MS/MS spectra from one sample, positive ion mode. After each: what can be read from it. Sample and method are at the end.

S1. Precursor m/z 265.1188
strong (>30%): 99.0444 [C5H7O2+ (C8H10N2O2 lost)] 247.1324 191.0701 [C11H11O3+ (C2H6N2O lost)] 93.0704 [C7H9+ (C6H8N2O4 lost)] 105.0702 [C8H9+ (C5H8N2O4 lost)] 95.0495 [C6H7O+ (C7H10N2O3 lost)] 205.1225 121.0649 [C8H9O+ (C5H8N2O3 lost)] 109.0649 [C7H9O+ (C6H8N2O3 lost)] 161.0962 [C11H13O+ (C2H4N2O3 lost)] 81.0704 [C6H9+ (C7H8N2O4 lost)] 85.0652 [C5H9O+ (C8H8N2O3 lost)] 119.0859 [C9H11+ (C4H6N2O4 lost)] 187.1122 131.0856 [C10H11+ (C3H6N2O4 lost)] 207.1003 [C12H15O3+ (CH2N2O lost)] 121.1013 91.0546 [C7H7+ benzyl/tropylium] 123.0806 [C8H11O+ (C5H6N2O3 lost)] 135.0803 [C9H11O+ (C4H6N2O3 lost)] 71.0498 [C4H7O+ (C9H10N2O3 lost)] 107.0858 [C8H11+ (C5H6N2O4 lost)] 145.1013 [C11H13+ (C2H4N2O4 lost)] 95.0859 [C7H11+ (C6H6N2O4 lost)] 159.1172 [C12H15+ (CH2N2O4 lost)] 189.0914 [C12H13O2+ (CH4N2O2 lost)] 147.0805 [C10H11O+ (C3H6N2O3 lost)] 67.0548 [C5H7+ (C8H10N2O4 lost)] 111.0443 [C6H7O2+ (C7H10N2O2 lost)] 79.0547 [C6H7+ (C7H10N2O4 lost)] 229.1222 159.0804 [C11H11O+ (C2H6N2O3 lost)] 149.0959 [C10H13O+ (C3H4N2O3 lost)]
medium (5-30%): 137.0961 [C9H13O+ (C4H4N2O3 lost)] 193.0864 [C11H13O3+ (C2H4N2O lost)] 133.1012 [C10H13+ (C3H4N2O4 lost)]
-> [M+H]+ of C13H16N2O4, probably Phenylacetylglutamine, NC(=O)CCC(NC(=O)Cc1ccccc1)C(=O)O. Class: Carboxylic acids and derivatives. This scan alone may not settle the call. (p = 0.75). Retention 3.0 min.
Structure candidates for C13H16N2O4 [M+H]+, most likely first: Phenylacetylglutamine, NC(=O)CCC(NC(=O)Cc1ccccc1)C(=O)O (0.75); not listed (0.25)

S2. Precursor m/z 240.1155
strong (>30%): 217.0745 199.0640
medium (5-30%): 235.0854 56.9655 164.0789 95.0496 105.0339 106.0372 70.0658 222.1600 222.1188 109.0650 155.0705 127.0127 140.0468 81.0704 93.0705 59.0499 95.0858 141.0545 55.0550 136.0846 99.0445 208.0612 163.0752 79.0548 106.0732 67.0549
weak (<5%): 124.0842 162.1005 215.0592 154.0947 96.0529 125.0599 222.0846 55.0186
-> Fragments with one fitting formula: 95.0858 C7H11+, 93.0705 C7H9+, 81.0704 C6H9+, 79.0548 C6H7+, 70.0658 C4H8N+, 67.0549 C5H7+, 59.0499 C3H7O+, 55.0550 C4H7+. Formula: undetermined. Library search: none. Retention 3.0 min.

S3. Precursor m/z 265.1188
strong (>30%): 99.0444 [C5H7O2+ (C8H10N2O2 lost)] 191.0704 [C11H11O3+ (C2H6N2O lost)] 247.1328 93.0703 [C7H9+ (C6H8N2O4 lost)] 109.0651 [C7H9O+ (C6H8N2O3 lost)] 105.0703 [C8H9+ (C5H8N2O4 lost)] 205.1223 95.0496 [C6H7O+ (C7H10N2O3 lost)] 85.0652 [C5H9O+ (C8H8N2O3 lost)] 119.0857 [C9H11+ (C4H6N2O4 lost)] 71.0498 [C4H7O+ (C9H10N2O3 lost)] 205.0860 [C12H13O3+ (CH4N2O lost)] 121.1016 123.0806 [C8H11O+ (C5H6N2O3 lost)] 159.1169 [C12H15+ (CH2N2O4 lost)] 135.0806 [C9H11O+ (C4H6N2O3 lost)] 173.0596 [C11H9O2+ (C2H8N2O2 lost)] 147.0804 [C10H11O+ (C3H6N2O3 lost)] 187.1118 91.0547 [C7H7+ benzyl/tropylium] 121.0649 [C8H9O+ (C5H8N2O3 lost)] 145.0647 [C10H9O+ (C3H8N2O3 lost)] 95.0859 [C7H11+ (C6H6N2O4 lost)] 107.0859 [C8H11+ (C5H6N2O4 lost)] 145.1013 [C11H13+ (C2H4N2O4 lost)] 163.0752 [C10H11O2+ (C3H6N2O2 lost)] 117.0701 [C9H9+ (C4H8N2O4 lost)] 81.0705 [C6H9+ (C7H8N2O4 lost)] 67.0549 [C5H7+ (C8H10N2O4 lost)] 207.1012 [C12H15O3+ (CH2N2O lost)] 229.1213 159.0807 [C11H11O+ (C2H6N2O3 lost)] 131.0857 [C10H11+ (C3H6N2O4 lost)] 161.0961 [C11H13O+ (C2H4N2O3 lost)] 79.0547 [C6H7+ (C7H10N2O4 lost)] 189.0914 [C12H13O2+ (CH4N2O2 lost)]
-> [M+H]+ of C13H16N2O4, probably Phenylacetylglutamine, NC(=O)CCC(NC(=O)Cc1ccccc1)C(=O)O. Class: Carboxylic acids and derivatives. This scan alone may not settle the call. (p = 0.75). Retention 3.0 min.
Structure candidates for C13H16N2O4 [M+H]+, most likely first: Phenylacetylglutamine, NC(=O)CCC(NC(=O)Cc1ccccc1)C(=O)O (0.75); not listed (0.25)

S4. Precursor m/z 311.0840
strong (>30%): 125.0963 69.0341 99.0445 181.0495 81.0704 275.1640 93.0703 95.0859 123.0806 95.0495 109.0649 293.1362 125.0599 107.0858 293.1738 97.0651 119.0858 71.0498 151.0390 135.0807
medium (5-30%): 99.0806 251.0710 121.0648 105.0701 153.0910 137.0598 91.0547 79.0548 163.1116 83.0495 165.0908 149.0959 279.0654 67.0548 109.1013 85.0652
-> Fragments with one fitting formula: 119.0858 C9H11+, 109.1013 C8H13+, 107.0858 C8H11+, 105.0701 C8H9+, 95.0859 C7H11+, 93.0703 C7H9+, 91.0547 C7H7+, 81.0704 C6H9+, 79.0548 C6H7+, 71.0498 C4H7O+, 69.0341 C4H5O+, 67.0548 C5H7+. Possible markers: 91.0547 (benzyl or tropylium). Ranked ion formulas (unconfirmed): C18H16O3P+ (80% of fragment height). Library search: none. Retention 3.0 min.

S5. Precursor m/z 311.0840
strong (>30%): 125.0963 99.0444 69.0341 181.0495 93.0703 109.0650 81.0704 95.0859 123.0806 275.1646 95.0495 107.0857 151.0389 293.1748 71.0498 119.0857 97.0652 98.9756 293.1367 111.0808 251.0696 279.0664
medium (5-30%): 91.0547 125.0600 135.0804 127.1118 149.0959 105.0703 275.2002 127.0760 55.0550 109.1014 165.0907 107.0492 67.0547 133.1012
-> Fragments with one fitting formula: 127.0760 C7H11O2+, 119.0857 C9H11+, 109.1014 C8H13+, 107.0857 C8H11+, 105.0703 C8H9+, 95.0859 C7H11+, 93.0703 C7H9+, 91.0547 C7H7+, 81.0704 C6H9+, 71.0498 C4H7O+, 69.0341 C4H5O+, 67.0547 C5H7+, 55.0550 C4H7+. Possible markers: 91.0547 (benzyl or tropylium). Ranked ion formulas (unconfirmed): C18H16O3P+ (76% of fragment height). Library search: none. Retention 3.0 min.

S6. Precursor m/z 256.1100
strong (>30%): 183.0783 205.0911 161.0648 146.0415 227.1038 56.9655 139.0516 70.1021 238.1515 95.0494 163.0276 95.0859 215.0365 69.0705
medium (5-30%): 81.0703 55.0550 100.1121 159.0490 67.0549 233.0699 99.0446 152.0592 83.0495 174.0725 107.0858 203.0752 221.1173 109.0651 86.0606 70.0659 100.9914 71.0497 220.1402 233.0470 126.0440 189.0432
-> Fragments with one fitting formula: 107.0858 C8H11+, 100.1121 C6H14N+, 95.0859 C7H11+, 86.0606 C4H8NO+, 81.0703 C6H9+, 71.0497 C4H7O+, 70.0659 C4H8N+, 69.0705 C5H9+, 67.0549 C5H7+, 55.0550 C4H7+. Possible markers: 70.0659 (proline immonium). Formula: undetermined. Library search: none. Retention 3.0 min.

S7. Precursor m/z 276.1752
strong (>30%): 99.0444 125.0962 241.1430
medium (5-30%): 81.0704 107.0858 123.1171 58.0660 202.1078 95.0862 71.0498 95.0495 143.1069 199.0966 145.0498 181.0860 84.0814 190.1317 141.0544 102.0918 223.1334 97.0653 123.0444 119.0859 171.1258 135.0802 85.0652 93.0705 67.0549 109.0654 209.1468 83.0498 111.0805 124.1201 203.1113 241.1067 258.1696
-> Fragments with one fitting formula: 123.1171 C9H15+, 119.0859 C9H11+, 95.0862 C7H11+, 93.0705 C7H9+, 84.0814 C5H10N+, 83.0498 C5H7O+, 81.0704 C6H9+, 71.0498 C4H7O+, 67.0549 C5H7+, 58.0660 C3H8N+. Formula: undetermined. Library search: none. Retention 3.0 min.

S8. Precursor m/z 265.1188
strong (>30%): 99.0445 [C5H7O2+ (C8H10N2O2 lost)] 247.1322 93.0703 [C7H9+ (C6H8N2O4 lost)] 191.0704 [C11H11O3+ (C2H6N2O lost)] 205.1223 95.0496 [C6H7O+ (C7H10N2O3 lost)] 109.0650 [C7H9O+ (C6H8N2O3 lost)] 119.0857 [C9H11+ (C4H6N2O4 lost)] 105.0703 [C8H9+ (C5H8N2O4 lost)] 121.1014 85.0653 [C5H9O+ (C8H8N2O3 lost)] 187.1118 147.0806 [C10H11O+ (C3H6N2O3 lost)] 81.0704 [C6H9+ (C7H8N2O4 lost)] 95.0859 [C7H11+ (C6H6N2O4 lost)] 123.0804 [C8H11O+ (C5H6N2O3 lost)] 189.0907 [C12H13O2+ (CH4N2O2 lost)] 121.0649 [C8H9O+ (C5H8N2O3 lost)] 71.0497 [C4H7O+ (C9H10N2O3 lost)] 159.1165 [C12H15+ (CH2N2O4 lost)] 145.1012 [C11H13+ (C2H4N2O4 lost)] 91.0545 [C7H7+ benzyl/tropylium] 207.1009 [C12H15O3+ (CH2N2O lost)] 135.0807 [C9H11O+ (C4H6N2O3 lost)] 229.1224 79.0548 [C6H7+ (C7H10N2O4 lost)]
medium (5-30%): 107.0859 [C8H11+ (C5H6N2O4 lost)] 131.0858 [C10H11+ (C3H6N2O4 lost)] 97.0651 [C6H9O+ (C7H8N2O3 lost)] 161.0960 [C11H13O+ (C2H4N2O3 lost)] 159.0805 [C11H11O+ (C2H6N2O3 lost)] 67.0549 [C5H7+ (C8H10N2O4 lost)] 165.0908 [C10H13O2+ (C3H4N2O2 lost)] 163.0753 [C10H11O2+ (C3H6N2O2 lost)] 149.0962 [C10H13O+ (C3H4N2O3 lost)] 111.0444 [C6H7O2+ (C7H10N2O2 lost)]
-> [M+H]+ of C13H16N2O4, probably Phenylacetylglutamine, NC(=O)CCC(NC(=O)Cc1ccccc1)C(=O)O. Class: Carboxylic acids and derivatives. This scan alone may not settle the call. (p = 0.75). Retention 3.0 min.
Structure candidates for C13H16N2O4 [M+H]+, most likely first: Phenylacetylglutamine, NC(=O)CCC(NC(=O)Cc1ccccc1)C(=O)O (0.75); not listed (0.25)

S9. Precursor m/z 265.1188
strong (>30%): 191.0702 [C11H11O3+ (C2H6N2O lost)] 99.0444 [C5H7O2+ (C8H10N2O2 lost)] 247.1324 93.0703 [C7H9+ (C6H8N2O4 lost)] 119.0858 [C9H11+ (C4H6N2O4 lost)] 205.1221 159.1169 [C12H15+ (CH2N2O4 lost)] 95.0494 [C6H7O+ (C7H10N2O3 lost)] 109.0649 [C7H9O+ (C6H8N2O3 lost)] 105.0703 [C8H9+ (C5H8N2O4 lost)] 135.0805 [C9H11O+ (C4H6N2O3 lost)] 207.1008 [C12H15O3+ (CH2N2O lost)] 147.0804 [C10H11O+ (C3H6N2O3 lost)] 85.0653 [C5H9O+ (C8H8N2O3 lost)] 95.0859 [C7H11+ (C6H6N2O4 lost)] 145.1013 [C11H13+ (C2H4N2O4 lost)] 121.1013 161.0962 [C11H13O+ (C2H4N2O3 lost)] 187.1117 67.0548 [C5H7+ (C8H10N2O4 lost)] 81.0704 [C6H9+ (C7H8N2O4 lost)]
medium (5-30%): 121.0649 [C8H9O+ (C5H8N2O3 lost)] 131.0855 [C10H11+ (C3H6N2O4 lost)] 189.0906 [C12H13O2+ (CH4N2O2 lost)] 91.0546 [C7H7+ benzyl/tropylium] 107.0860 [C8H11+ (C5H6N2O4 lost)] 159.0805 [C11H11O+ (C2H6N2O3 lost)] 131.0491 [C9H7O+ (C4H10N2O3 lost)] 229.1217 97.0653 [C6H9O+ (C7H8N2O3 lost)] 111.0442 [C6H7O2+ (C7H10N2O2 lost)] 79.0548 [C6H7+ (C7H10N2O4 lost)] 71.0498 [C4H7O+ (C9H10N2O3 lost)] 117.0699 [C9H9+ (C4H8N2O4 lost)] 193.0867 [C11H13O3+ (C2H4N2O lost)] 123.0806 [C8H11O+ (C5H6N2O3 lost)]
-> [M+H]+ of C13H16N2O4, probably Phenylacetylglutamine, NC(=O)CCC(NC(=O)Cc1ccccc1)C(=O)O. Class: Carboxylic acids and derivatives. This scan alone may not settle the call. (p = 0.75). Retention 3.0 min.
Structure candidates for C13H16N2O4 [M+H]+, most likely first: Phenylacetylglutamine, NC(=O)CCC(NC(=O)Cc1ccccc1)C(=O)O (0.75); not listed (0.25)

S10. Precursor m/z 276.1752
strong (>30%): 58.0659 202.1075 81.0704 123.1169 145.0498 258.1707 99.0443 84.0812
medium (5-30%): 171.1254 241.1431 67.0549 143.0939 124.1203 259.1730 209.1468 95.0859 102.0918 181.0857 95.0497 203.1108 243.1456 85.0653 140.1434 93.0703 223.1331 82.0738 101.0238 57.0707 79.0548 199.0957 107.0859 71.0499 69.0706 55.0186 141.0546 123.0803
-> Fragments with one fitting formula: 140.1434 C9H18N+, 123.1169 C9H15+, 95.0859 C7H11+, 93.0703 C7H9+, 85.0653 C5H9O+, 84.0812 C5H10N+, 81.0704 C6H9+, 79.0548 C6H7+, 71.0499 C4H7O+, 69.0706 C5H9+, 67.0549 C5H7+, 58.0659 C3H8N+, 57.0707 C4H9+, 55.0186 C3H3O+. Possible markers: 84.0812 (lysine or pipecolate immonium). Formula: undetermined. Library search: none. Retention 3.0 min.

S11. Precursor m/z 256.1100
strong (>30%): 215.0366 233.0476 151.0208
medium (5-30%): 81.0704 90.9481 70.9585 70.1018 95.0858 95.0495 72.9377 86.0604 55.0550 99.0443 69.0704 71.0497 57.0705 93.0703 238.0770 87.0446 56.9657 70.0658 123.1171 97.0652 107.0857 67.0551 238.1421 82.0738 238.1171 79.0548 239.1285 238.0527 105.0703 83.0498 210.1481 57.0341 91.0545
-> Reads as iron adduct ion (FeC10H25O2Na+). (p = 0.81). Retention 3.0 min.

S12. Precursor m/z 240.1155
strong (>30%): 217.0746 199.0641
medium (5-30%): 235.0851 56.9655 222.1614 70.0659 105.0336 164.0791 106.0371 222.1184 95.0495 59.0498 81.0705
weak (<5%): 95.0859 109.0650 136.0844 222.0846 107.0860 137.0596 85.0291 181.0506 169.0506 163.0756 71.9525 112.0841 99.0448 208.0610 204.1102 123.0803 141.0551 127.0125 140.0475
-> Fragments with one fitting formula: 81.0705 C6H9+, 70.0659 C4H8N+, 59.0498 C3H7O+. Formula: undetermined. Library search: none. Retention 3.0 min.

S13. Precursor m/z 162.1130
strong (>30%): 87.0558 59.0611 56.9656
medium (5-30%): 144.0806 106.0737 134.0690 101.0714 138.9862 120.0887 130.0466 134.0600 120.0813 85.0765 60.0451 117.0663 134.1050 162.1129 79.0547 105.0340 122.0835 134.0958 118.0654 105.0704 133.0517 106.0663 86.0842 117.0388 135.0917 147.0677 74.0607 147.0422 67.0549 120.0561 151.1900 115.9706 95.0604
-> Ion formula probably C7H16NO3+. Much of the strong signal is not assigned to this ion. Retention 3.0 min.

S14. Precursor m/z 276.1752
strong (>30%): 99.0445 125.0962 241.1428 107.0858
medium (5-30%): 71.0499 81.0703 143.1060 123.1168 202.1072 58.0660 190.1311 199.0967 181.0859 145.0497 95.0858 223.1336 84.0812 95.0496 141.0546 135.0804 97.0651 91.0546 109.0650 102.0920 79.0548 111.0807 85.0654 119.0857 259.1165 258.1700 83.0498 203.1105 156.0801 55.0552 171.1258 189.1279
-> Fragments with one fitting formula: 123.1168 C9H15+, 119.0857 C9H11+, 102.0920 C5H12NO+, 95.0858 C7H11+, 91.0546 C7H7+, 85.0654 C5H9O+, 84.0812 C5H10N+, 83.0498 C5H7O+, 81.0703 C6H9+, 79.0548 C6H7+, 71.0499 C4H7O+, 58.0660 C3H8N+, 55.0552 C4H7+. Formula: undetermined. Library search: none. Retention 3.0 min.

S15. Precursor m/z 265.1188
strong (>30%): 173.0597 [C11H9O2+ (C2H8N2O2 lost)] 205.0859 [C12H13O3+ (CH4N2O lost)] 145.0649 [C10H9O+ (C3H8N2O3 lost)] 99.0444 [C5H7O2+ (C8H10N2O2 lost)] 217.0858 247.1326 117.0701 [C9H9+ (C4H8N2O4 lost)] 191.0704 [C11H11O3+ (C2H6N2O lost)] 190.0626 [C11H10O3+•] 93.0703 [C7H9+ (C6H8N2O4 lost)]
medium (5-30%): 109.0650 [C7H9O+ (C6H8N2O3 lost)] 203.0701 [C12H11O3+ (CH6N2O lost)] 147.0805 [C10H11O+ (C3H6N2O3 lost)] 85.0653 [C5H9O+ (C8H8N2O3 lost)] 105.0702 [C8H9+ (C5H8N2O4 lost)] 119.0858 [C9H11+ (C4H6N2O4 lost)] 95.0495 [C6H7O+ (C7H10N2O3 lost)] 91.0547 [C7H7+ (C6H10N2O4 lost)] 135.0807 [C9H11O+ (C4H6N2O3 lost)] 123.0807 [C8H11O+ (C5H6N2O3 lost)] 115.0544 [C9H7+ (C4H10N2O4 lost)] 159.1165 [C12H15+ (CH2N2O4 lost)] 121.1013 71.0498 [C4H7O+ (C9H10N2O3 lost)] 156.0569 [C11H8O+•] 175.0755 [C11H11O2+ (C2H6N2O2 lost)] 205.1221 131.0856 [C10H11+ (C3H6N2O4 lost)] 81.0704 [C6H9+ (C7H8N2O4 lost)] 145.1012 [C11H13+ (C2H4N2O4 lost)] 131.0493 [C9H7O+ (C4H10N2O3 lost)] 121.0649 [C8H9O+ (C5H8N2O3 lost)] 159.0806 [C11H11O+ (C2H6N2O3 lost)] 163.0754 [C10H11O2+ (C3H6N2O2 lost)] 187.1119 103.0546 [C8H7+ (C5H10N2O4 lost)]
-> Ion formula probably C13H17N2O4+. (p = 0.60). Retention 3.0 min.

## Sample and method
Source given for the study: chemicals
Mass spectrometer: Q Exactive Plus
This injection: dose: 50 uM; time: 45 min; material: carnitine; setting: Floor surface
Data set: Swabbing Project Massive Documents data
